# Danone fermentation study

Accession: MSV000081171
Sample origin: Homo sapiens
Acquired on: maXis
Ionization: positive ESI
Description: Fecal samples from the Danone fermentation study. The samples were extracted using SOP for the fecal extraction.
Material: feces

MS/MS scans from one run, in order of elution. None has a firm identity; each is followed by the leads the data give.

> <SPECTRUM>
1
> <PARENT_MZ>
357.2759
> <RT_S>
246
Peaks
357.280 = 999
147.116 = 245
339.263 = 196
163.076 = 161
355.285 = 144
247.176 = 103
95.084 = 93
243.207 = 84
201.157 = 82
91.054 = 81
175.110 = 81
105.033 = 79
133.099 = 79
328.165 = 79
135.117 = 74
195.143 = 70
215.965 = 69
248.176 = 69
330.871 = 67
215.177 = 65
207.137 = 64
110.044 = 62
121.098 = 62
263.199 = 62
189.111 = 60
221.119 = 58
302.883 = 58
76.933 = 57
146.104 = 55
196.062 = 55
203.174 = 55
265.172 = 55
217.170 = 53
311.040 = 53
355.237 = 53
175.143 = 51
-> Small ions: 147.116 C11H15+, 135.117 C10H15+, 95.084 C7H11+, 91.054 C7H7+. Possible markers: 91.054 (benzyl or tropylium). Formula: undetermined. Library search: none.

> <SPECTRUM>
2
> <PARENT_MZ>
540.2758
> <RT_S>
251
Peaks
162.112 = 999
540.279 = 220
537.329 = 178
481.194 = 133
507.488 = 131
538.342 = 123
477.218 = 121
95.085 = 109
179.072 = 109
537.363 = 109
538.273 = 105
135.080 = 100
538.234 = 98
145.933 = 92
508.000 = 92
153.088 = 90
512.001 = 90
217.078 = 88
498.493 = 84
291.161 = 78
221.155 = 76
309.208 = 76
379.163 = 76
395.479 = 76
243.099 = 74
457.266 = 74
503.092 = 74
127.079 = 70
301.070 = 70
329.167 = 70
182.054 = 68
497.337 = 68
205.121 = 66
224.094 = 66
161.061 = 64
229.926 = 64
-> Small ions: 135.080 C9H11O+, 95.085 C7H11+. Formula: undetermined. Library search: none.

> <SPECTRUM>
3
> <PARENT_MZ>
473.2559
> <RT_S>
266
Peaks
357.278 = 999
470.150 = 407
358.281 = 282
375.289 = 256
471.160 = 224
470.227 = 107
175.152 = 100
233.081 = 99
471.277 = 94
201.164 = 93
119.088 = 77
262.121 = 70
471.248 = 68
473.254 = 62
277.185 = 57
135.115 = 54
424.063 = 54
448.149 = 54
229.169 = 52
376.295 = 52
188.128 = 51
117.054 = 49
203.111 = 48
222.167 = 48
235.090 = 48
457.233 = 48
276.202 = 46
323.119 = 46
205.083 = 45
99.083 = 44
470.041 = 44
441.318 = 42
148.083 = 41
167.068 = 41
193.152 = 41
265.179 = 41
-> C24H41O7S+; most likely C24H40O7S as [M+H]+. No structure assigned. Much of the strong signal is not assigned to this ion.

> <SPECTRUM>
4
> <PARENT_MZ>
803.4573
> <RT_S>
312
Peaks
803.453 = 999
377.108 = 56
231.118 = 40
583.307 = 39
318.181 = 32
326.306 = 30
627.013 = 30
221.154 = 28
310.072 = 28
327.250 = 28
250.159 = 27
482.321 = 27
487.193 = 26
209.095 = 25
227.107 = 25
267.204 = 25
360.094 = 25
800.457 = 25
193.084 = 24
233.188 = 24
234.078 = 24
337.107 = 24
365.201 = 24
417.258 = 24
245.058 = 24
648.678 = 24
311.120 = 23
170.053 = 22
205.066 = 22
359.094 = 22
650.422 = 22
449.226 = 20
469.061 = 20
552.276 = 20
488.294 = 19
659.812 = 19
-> Tentative composition C42H68NaO13+. Another ion of the same compound would help confirm this. Estimated probability 0.86.
Peak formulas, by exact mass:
  209.095: C15H13O+
  227.107: C15H15O2+
  231.118: C9H20NaO5+
  327.250: C17H36NaO4+
  337.107: C20H17O5+
  359.094: C13H20NaO10+
  377.108: C15H21O11+
  449.226: C26H34NaO5+
  487.193: C24H32NaO9+
  803.453: C42H68NaO13+ (precursor)

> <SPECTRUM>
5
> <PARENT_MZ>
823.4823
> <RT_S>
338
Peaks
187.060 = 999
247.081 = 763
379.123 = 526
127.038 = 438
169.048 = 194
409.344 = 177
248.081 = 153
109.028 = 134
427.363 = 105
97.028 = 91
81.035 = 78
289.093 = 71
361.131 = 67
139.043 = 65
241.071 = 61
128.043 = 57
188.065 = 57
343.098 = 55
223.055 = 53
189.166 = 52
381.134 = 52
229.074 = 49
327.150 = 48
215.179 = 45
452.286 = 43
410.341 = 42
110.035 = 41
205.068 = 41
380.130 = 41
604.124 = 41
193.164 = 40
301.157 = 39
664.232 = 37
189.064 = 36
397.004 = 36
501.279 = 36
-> Tentative composition C44H71O14+. Estimated probability 0.83.
Peak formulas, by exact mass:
  97.028: C5H5O2+
  109.028: C6H5O2+
  127.038: C6H7O3+
  169.048: C8H9O4+
  187.060: C8H11O5+
  215.179: C16H23+
  247.081: C10H15O7+
  361.131: C12H25O12+
  379.123: C15H23O11+
  381.134: C22H21O6+
  409.344: C29H45O+
Possible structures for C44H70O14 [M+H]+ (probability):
  CC(=O)OCC1OC(OC2C(O)C(CO)OC(OC3CCC4(C)C(CCC5(C)C4CC=C4C6CC(C)(C)CCC6(C(=O)O)CCC45C)C3(C)C)C2O)C(O)C(O)C1O, p=0.19
  CC(=O)OC1C(OC2C(O)C(CO)OC(OC3CCC4(C)C(CCC5(C)C4CC=C4C6CC(C)(C)CCC6(C(=O)O)CCC45C)C3(C)C)C2O)OC(CO)C(O)C1O, p=0.04
  other, p=0.77

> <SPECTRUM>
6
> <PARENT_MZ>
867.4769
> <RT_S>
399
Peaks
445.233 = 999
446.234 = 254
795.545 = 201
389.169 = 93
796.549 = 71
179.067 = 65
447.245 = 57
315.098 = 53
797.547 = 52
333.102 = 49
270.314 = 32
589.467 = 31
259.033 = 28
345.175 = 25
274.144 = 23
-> Tentative composition C40H78NaO14P2+. Estimated probability 0.73.
Peak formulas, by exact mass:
  179.067: C8H12NaO3+

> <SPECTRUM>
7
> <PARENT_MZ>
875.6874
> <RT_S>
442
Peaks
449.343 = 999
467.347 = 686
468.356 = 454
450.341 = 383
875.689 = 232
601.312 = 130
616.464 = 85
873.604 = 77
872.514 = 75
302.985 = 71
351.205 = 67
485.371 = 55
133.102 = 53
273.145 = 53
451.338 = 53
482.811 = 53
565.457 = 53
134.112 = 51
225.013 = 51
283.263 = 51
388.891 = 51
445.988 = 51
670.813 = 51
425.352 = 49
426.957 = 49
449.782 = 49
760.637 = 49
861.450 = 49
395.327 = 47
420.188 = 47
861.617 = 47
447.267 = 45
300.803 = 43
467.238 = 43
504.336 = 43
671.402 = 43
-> Tentative composition C58H92NaO4+. Another ion of the same compound would help confirm this.

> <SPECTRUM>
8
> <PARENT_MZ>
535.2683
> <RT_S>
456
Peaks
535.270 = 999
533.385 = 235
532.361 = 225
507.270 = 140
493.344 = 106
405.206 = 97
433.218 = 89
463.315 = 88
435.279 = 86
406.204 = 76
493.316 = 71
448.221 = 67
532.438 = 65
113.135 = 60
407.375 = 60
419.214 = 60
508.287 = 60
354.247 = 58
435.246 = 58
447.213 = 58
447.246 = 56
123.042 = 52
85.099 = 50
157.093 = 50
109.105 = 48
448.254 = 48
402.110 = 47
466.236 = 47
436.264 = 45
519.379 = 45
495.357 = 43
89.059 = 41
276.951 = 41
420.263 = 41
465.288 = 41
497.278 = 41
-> Neutral losses: CO to 507.270. Small ions: 89.059 C4H9O2+. Possible markers: 89.059 (polyethylene glycol unit). Formula: undetermined. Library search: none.

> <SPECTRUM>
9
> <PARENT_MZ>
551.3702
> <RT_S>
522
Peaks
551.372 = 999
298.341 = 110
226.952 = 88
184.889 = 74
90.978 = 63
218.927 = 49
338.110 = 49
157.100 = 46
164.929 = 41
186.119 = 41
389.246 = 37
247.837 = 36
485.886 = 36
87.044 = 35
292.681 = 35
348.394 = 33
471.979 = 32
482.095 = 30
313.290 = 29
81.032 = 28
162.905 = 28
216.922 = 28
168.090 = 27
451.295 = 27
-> Small ions: 157.100 C12H13+, 87.044 C4H7O2+. Formula: undetermined. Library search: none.

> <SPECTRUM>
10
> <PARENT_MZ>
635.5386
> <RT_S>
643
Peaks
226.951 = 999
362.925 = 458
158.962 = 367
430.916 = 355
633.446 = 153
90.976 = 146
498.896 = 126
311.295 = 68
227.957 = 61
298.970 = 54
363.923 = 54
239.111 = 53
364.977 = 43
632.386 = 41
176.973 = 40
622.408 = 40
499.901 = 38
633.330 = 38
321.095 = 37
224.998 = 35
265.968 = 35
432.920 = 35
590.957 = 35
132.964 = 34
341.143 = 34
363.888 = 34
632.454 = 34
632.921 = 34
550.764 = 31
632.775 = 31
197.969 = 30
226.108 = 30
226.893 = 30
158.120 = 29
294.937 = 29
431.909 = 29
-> Reads as inorganic or metal-containing ion. Estimated probability 0.65.

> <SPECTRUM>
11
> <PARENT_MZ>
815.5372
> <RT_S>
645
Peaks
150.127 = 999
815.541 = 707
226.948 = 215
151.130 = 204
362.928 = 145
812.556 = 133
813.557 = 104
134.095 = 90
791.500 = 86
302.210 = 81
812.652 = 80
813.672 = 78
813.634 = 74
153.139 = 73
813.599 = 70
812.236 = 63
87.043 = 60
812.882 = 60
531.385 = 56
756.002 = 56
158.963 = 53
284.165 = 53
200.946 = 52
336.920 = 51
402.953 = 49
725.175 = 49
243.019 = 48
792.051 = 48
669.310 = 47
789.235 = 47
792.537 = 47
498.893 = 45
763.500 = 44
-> Small ions: 153.139 C9H17N2+, 150.127 C10H16N+, 134.095 C9H12N+, 87.043 C4H7O2+. Formula: undetermined. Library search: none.
